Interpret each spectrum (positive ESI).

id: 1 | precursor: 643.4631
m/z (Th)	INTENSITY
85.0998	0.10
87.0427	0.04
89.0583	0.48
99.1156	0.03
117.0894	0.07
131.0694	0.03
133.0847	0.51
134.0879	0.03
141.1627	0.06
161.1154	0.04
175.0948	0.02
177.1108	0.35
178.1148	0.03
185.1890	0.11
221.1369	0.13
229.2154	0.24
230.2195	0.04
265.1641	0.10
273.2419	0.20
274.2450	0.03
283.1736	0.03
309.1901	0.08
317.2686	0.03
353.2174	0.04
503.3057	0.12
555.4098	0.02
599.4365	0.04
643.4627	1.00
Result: Fragments with one fitting formula: 141.1627 C10H21+, 133.0847 C6H13O3+, 131.0694 C6H11O3+, 99.1156 C7H15+. Formula: undetermined. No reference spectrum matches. RT 489 s.

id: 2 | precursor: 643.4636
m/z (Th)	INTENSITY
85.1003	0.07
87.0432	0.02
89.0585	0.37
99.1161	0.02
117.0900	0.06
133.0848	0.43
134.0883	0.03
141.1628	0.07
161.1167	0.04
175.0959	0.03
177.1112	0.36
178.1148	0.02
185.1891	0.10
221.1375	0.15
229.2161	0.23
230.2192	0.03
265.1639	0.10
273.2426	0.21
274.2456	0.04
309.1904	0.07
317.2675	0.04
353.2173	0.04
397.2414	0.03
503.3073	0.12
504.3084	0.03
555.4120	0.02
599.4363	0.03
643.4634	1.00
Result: Fragments with one fitting formula: 161.1167 C8H17O3+, 141.1628 C10H21+, 133.0848 C6H13O3+, 117.0900 C6H13O2+, 99.1161 C7H15+, 89.0585 C4H9O2+, 87.0432 C4H7O2+, 85.1003 C6H13+. Formula: undetermined. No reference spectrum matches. RT 490 s.

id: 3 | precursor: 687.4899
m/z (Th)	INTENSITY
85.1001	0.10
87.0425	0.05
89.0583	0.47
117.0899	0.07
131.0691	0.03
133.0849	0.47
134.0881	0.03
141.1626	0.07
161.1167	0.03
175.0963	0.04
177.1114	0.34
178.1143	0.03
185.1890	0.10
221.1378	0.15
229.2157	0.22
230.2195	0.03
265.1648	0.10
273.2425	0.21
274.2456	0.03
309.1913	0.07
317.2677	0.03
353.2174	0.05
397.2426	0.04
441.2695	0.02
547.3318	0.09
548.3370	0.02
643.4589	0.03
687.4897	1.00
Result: Fragments with one fitting formula: 161.1167 C8H17O3+, 141.1626 C10H21+, 133.0849 C6H13O3+, 85.1001 C6H13+. Formula: undetermined. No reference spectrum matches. RT 490 s.

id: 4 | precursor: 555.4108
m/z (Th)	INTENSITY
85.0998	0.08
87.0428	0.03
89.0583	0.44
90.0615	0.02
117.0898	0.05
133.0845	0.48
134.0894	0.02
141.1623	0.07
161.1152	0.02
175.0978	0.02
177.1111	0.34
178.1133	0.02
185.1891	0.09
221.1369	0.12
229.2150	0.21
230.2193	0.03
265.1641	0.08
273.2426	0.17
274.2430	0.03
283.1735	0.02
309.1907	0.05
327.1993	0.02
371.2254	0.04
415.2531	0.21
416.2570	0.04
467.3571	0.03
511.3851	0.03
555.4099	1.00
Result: Fragments with one fitting formula: 141.1623 C10H21+, 87.0428 C4H7O2+. Ranked ion formulas (unconfirmed): C29H55N4O6+ 0.14. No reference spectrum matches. RT 490 s.

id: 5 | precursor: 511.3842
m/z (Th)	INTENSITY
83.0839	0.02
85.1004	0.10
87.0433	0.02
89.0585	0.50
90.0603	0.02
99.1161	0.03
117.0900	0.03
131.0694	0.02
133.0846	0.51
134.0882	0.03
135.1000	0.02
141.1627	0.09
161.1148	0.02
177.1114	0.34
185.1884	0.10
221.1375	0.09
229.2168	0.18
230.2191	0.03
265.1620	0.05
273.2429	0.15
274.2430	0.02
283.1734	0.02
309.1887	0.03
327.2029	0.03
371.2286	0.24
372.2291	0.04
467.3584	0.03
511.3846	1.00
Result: Fragments with one fitting formula: 141.1627 C10H21+, 117.0900 C6H13O2+, 99.1161 C7H15+, 89.0585 C4H9O2+, 85.1004 C6H13+. Formula: undetermined. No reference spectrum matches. RT 490 s.

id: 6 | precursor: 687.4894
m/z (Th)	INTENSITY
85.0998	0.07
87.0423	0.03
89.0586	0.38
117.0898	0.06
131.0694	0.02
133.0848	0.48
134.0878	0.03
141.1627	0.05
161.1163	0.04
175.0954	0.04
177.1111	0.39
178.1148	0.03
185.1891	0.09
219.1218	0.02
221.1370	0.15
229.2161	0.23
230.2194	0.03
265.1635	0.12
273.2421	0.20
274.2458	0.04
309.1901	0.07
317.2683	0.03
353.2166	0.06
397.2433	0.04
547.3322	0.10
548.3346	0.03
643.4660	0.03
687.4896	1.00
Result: Fragments with one fitting formula: 161.1163 C8H17O3+, 141.1627 C10H21+, 133.0848 C6H13O3+, 89.0586 C4H9O2+. Ranked ion formulas (unconfirmed): C35H67N4O9+ 0.15. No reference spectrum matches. RT 491 s.

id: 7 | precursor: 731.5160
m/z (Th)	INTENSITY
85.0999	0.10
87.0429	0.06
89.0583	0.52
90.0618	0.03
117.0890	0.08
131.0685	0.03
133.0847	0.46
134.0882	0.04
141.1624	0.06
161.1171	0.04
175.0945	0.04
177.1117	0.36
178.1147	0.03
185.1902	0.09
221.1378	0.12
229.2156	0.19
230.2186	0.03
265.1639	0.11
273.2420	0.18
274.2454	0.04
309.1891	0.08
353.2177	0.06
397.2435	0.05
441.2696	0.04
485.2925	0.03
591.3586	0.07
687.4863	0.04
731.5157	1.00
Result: Fragments with one fitting formula: 141.1624 C10H21+, 87.0429 C4H7O2+, 85.0999 C6H13+. Formula: undetermined. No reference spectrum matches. RT 491 s.

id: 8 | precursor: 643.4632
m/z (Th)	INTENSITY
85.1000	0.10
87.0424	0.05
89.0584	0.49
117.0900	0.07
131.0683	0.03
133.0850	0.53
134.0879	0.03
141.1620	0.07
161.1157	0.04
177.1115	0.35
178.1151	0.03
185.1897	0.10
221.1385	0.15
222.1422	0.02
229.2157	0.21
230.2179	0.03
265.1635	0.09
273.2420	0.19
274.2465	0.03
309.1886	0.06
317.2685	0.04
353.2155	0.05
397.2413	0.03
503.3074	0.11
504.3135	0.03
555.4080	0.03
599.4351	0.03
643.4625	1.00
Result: Fragments with one fitting formula: 133.0850 C6H13O3+, 117.0900 C6H13O2+, 89.0584 C4H9O2+, 85.1000 C6H13+. Formula: undetermined. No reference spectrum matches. RT 491 s.

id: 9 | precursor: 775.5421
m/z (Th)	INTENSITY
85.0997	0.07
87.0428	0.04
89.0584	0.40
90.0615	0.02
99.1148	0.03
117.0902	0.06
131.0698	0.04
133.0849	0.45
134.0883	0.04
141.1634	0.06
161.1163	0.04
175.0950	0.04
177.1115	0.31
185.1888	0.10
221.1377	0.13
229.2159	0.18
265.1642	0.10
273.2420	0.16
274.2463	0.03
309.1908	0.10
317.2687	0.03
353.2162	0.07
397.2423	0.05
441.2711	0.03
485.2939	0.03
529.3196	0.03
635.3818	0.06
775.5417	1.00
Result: Fragments with one fitting formula: 161.1163 C8H17O3+, 141.1634 C10H21+, 133.0849 C6H13O3+, 131.0698 C6H11O3+, 117.0902 C6H13O2+, 89.0584 C4H9O2+, 87.0428 C4H7O2+. Formula: undetermined. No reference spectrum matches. RT 491 s.

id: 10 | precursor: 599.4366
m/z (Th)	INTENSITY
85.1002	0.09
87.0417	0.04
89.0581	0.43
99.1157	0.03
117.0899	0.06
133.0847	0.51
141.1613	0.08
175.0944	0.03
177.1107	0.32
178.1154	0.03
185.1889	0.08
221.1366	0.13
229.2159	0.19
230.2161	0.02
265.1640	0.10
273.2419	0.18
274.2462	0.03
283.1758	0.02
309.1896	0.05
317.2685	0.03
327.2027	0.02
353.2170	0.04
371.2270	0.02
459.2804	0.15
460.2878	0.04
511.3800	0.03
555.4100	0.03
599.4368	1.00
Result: Fragments with one fitting formula: 99.1157 C7H15+, 85.1002 C6H13+. Formula: undetermined. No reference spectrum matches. RT 491 s.

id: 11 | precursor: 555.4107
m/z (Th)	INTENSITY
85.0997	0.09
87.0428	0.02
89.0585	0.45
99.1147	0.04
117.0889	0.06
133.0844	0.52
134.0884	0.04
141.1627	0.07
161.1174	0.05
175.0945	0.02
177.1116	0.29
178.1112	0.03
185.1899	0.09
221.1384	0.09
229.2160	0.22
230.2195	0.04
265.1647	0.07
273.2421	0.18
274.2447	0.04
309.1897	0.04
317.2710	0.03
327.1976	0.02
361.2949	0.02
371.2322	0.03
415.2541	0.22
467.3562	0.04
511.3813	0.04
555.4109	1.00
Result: Fragments with one fitting formula: 141.1627 C10H21+, 89.0585 C4H9O2+. Ranked ion formulas (unconfirmed): C29H55N4O6+ 0.20. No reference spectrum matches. RT 491 s.

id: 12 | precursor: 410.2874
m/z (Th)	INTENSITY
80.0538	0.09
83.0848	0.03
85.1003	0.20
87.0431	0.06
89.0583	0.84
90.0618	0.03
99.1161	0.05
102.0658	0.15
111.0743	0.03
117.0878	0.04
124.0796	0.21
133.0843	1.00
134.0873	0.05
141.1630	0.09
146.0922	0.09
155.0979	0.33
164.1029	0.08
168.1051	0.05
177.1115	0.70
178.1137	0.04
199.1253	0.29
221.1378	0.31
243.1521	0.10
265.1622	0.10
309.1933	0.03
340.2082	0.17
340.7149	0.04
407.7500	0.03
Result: Fragments with one fitting formula: 141.1630 C10H21+, 87.0431 C4H7O2+, 85.1003 C6H13+. Formula: undetermined. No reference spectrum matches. RT 492 s.

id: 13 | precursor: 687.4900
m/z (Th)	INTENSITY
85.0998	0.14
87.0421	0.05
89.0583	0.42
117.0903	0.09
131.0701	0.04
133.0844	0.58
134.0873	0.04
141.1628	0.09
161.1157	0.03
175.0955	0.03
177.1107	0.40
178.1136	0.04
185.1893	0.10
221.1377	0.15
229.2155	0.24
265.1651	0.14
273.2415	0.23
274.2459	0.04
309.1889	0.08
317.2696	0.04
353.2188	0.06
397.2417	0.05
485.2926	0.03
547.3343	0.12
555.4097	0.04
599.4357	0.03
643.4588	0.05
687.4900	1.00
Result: Fragments with one fitting formula: 141.1628 C10H21+, 117.0903 C6H13O2+. Formula: undetermined. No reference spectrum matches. RT 492 s.

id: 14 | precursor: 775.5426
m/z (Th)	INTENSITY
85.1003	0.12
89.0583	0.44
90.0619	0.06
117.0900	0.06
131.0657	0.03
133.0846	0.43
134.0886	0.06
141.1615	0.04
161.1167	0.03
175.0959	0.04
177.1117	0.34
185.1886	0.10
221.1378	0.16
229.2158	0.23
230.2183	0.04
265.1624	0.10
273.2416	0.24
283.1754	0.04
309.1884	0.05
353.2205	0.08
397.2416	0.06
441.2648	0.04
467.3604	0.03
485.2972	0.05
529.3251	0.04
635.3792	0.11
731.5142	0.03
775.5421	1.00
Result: Fragments with one fitting formula: 161.1167 C8H17O3+, 117.0900 C6H13O2+, 85.1003 C6H13+. Formula: undetermined. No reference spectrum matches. RT 492 s.

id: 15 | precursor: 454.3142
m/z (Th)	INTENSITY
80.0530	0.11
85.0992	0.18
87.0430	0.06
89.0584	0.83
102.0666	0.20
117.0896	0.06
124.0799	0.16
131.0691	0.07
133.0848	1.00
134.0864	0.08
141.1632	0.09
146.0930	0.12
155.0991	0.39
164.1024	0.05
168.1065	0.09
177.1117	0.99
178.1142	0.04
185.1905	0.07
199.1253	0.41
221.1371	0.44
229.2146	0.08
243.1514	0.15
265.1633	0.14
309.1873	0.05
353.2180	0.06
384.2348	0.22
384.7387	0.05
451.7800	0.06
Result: Fragments with one fitting formula: 141.1632 C10H21+, 133.0848 C6H13O3+, 131.0691 C6H11O3+, 89.0584 C4H9O2+, 87.0430 C4H7O2+. Formula: undetermined. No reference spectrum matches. RT 493 s.

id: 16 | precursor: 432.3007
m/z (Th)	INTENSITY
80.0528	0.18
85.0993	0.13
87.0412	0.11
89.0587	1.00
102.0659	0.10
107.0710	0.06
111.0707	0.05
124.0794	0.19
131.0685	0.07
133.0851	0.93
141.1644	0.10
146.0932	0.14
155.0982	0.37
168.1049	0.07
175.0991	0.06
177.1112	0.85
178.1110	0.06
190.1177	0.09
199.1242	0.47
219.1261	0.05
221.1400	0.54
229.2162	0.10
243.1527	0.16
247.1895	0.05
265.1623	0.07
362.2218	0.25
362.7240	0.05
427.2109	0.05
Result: Fragments with one fitting formula: 133.0851 C6H13O3+, 89.0587 C4H9O2+. Formula: undetermined. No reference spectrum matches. RT 493 s.

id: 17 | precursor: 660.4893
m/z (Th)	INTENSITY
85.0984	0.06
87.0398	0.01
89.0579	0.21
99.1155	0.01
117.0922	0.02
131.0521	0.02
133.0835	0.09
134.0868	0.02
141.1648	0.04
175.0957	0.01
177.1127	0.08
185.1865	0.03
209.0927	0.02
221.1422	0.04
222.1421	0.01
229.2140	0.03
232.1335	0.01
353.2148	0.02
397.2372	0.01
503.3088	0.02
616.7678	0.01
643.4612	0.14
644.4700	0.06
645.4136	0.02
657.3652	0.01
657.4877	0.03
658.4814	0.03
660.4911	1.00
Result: Mass differences fit NH3 to 643.4612. Fragments with one fitting formula: 99.1155 C7H15+. Formula: undetermined. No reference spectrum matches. RT 495 s.

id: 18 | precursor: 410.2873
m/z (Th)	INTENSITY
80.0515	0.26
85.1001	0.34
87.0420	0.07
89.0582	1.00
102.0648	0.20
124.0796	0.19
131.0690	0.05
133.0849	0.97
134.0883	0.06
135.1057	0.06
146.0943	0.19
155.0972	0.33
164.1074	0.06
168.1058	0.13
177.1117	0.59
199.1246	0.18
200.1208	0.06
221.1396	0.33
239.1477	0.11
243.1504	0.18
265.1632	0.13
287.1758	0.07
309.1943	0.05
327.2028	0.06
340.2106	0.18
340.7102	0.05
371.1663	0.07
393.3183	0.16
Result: Fragments with one fitting formula: 133.0849 C6H13O3+, 102.0648 C3H8N3O+, 85.1001 C6H13+. Formula: undetermined. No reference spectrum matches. RT 495 s.

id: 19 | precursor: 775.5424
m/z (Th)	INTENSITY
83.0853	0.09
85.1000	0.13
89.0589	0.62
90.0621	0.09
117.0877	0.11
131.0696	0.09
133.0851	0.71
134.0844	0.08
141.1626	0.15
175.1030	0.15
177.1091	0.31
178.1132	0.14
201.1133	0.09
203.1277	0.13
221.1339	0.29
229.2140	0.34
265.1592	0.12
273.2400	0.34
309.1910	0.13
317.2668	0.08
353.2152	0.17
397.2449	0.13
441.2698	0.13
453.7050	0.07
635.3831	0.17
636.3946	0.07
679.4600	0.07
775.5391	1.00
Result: Tentative composition C38H79O15+. This scan alone may not settle the call. RT 496 s.
Structure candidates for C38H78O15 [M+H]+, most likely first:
- 0.24 CCCCCCCCCCOCCOCCOCCOCCOCCOCCOCCOCCOCCOCCOCCOCCOCCOCCO
- 0.76 something else

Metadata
Source given for the study: Sediment community
Mass spectrometer: maXis
Material: sediment extract
Method: maXis
Extract: methanol
Project: Standards and Controls Relating to Belizean Sediment Metabolome Analysis
Tags: Sediment metabolome
MassIVE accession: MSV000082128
